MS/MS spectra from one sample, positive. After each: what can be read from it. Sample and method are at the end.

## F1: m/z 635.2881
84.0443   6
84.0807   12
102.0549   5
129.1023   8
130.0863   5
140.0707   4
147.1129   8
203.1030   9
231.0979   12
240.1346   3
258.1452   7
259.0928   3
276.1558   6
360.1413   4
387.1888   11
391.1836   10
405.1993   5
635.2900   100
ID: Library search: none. No formula scored well. Fragments with one fitting formula: 147.1129 C6H15N2O2+, 140.0707 C7H10NO2+, 130.0863 C6H12NO2+, 129.1023 C6H13N2O+, 102.0549 C4H8NO2+, 84.0807 C5H10N+, 84.0443 C4H6NO+. Often a marker: 84.0807 (lysine or pipecolate immonium), 84.0443 (glutamate or glutamine fragment); isomers are possible. Observed at 0.5 min.

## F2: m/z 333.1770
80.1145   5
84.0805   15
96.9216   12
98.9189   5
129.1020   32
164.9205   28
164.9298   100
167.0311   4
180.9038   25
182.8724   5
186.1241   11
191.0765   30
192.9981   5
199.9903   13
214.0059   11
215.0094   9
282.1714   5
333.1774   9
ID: The ion is C13H25N4O6+. This scan alone may not settle the call. Much of the strong signal is not assigned to this ion. Observed at 0.5 min.

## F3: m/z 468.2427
152.0319   3 (C5H7NNaO3+)
170.0424   3 (C5H9NNaO4+)
179.0790   3 (C7H12N2NaO2+)
250.1528   9 (C11H21N3NaO2+)
268.1633   3 (C11H23N3NaO3+)
294.1425   3 (C12H21N3NaO4+)
322.1379   4 (C13H21N3NaO5+)
340.1485   12 (C13H23N3NaO6+)
351.2008   3 (C15H28N4NaO4+)
379.1961   3
397.2065   31
423.1858   5 (C17H28N4NaO7+)
451.1813   2
468.2439   100 (precursor)
ID: Ion formula probably C19H35N5NaO7+. Observed at 0.7 min.

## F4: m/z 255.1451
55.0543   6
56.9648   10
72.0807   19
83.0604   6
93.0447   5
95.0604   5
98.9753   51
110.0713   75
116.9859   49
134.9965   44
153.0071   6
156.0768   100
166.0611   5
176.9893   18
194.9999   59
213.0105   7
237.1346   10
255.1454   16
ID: [M+H]+ of C11H18N4O3; a weak lead is valylhistidine, CC(C)C(N)C(=O)NC(Cc1cnc[nH]1)C(=O)O or something close to it. Observed at 0.7 min.

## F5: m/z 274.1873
60.0557   26
70.0652   100 (C4H8N+)
71.0686   46
72.0808   32 (C4H10N+)
73.0842   16
84.0809   50 (C5H10N+)
112.0872   10 (C5H10N3+)
113.0905   7
116.0709   7 (C5H10NO2+)
117.0742   5
129.1025   8 (C6H13N2O+)
158.0928   6 (C6H12N3O2+)
159.0962   7
175.1195   40 (C6H15N4O2+)
176.1229   40
215.1590   6
216.1431   12
258.1650   32
ID: C11H24N5O3+; most likely C11H23N5O3 as [M+H]+. No structure assigned. Class: Carboxylic acids and derivatives. Observed at 0.8 min.

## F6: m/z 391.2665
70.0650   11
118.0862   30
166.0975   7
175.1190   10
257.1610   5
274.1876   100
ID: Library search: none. Ranked ion formulas (unconfirmed): C16H35N6O5+ 0.39. Fragments with one fitting formula: 166.0975 C8H12N3O+, 118.0862 C5H12NO2+, 70.0650 C4H8N+. Observed at 0.8 min.

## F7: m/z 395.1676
84.0442   11 (C4H6NO+)
84.0807   9 (C5H10N+)
93.0443   6 (C5H5N2+)
110.0712   71 (C5H8N3+)
112.0503   19 (C4H6N3O+)
115.0866   6 (C5H11N2O+)
129.1021   6 (C6H13N2O+)
130.0500   8 (C5H8NO3+)
147.0763   14 (C5H11N2O3+)
156.0766   8 (C6H10N3O2+)
166.0609   5 (C7H8N3O2+)
176.0817   33 (C9H10N3O+)
204.0772   6 (C10H10N3O2+)
221.1032   82 (C10H13N4O2+)
249.0981   100 (C11H13N4O3+)
267.1090   7 (C11H15N4O4+)
335.9234   6
395.1673   68 (precursor)
ID: C16H23N6O6+; most likely C16H22N6O6 as [M+H]+. No structure assigned. Class: Polypeptides. Observed at 0.8 min.
Possible structures (probability): NC(=O)CCC(NC(=O)C(Cc1cnc[nH]1)NC(=O)C1CCC(=O)N1)C(=O)O as [M+H]+ (in silico), p=0.17 | NC(=O)CCC(NC(=O)C(Cc1cnc[nH]1)NC(=O)C(N)CCC(=O)O)C(=O)O as [M+H-H2O]+, p=0.11 | other, p=0.72

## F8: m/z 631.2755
84.0442   25 (C4H6NO+)
84.0806   65 (C5H10N+)
86.0963   17 (C5H12N+)
102.0547   15 (C4H8NO2+)
104.0528   13 (C4H10NS+)
110.0711   29 (C5H8N3+)
129.1020   73 (C6H13N2O+)
156.0768   45 (C6H10N3O2+)
166.0530   30 (C5H12NO3S+)
199.1074   21 (C9H15N2O3+)
200.1110   13 (C10H18NOS+)
217.0821   10
240.1344   13 (C11H18N3O3+)
263.1058   100
264.1090   57 (C11H14N5O3+)
267.1089   11 (C11H15N4O4+)
370.1804   11
614.3133   10
ID: C26H43N6O10S+; most likely C26H42N6O10S as [M+H]+. No structure assigned. This scan alone may not settle the call. Observed at 0.9 min.
Possible structures for C26H42N6O10S [M+H]+ (probability): CS(=O)CCC(NC(=O)C1CCCN1C(=O)C(CCC(=O)O)NC(=O)C(CCCCN)NC(=O)C1CCC(=O)N1)C(=O)O (in silico), p=0.17 | other, p=0.83

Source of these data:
Organism or sample type: Bifidobacterium longum
Mass spectrometer: Orbitrap Fusion Lumos
Preparation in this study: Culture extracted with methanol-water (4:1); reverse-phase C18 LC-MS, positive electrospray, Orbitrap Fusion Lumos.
Time: 8 hours
Material: culture
Method: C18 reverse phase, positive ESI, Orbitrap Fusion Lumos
Extract: methanol-water (4:1)
Treatment: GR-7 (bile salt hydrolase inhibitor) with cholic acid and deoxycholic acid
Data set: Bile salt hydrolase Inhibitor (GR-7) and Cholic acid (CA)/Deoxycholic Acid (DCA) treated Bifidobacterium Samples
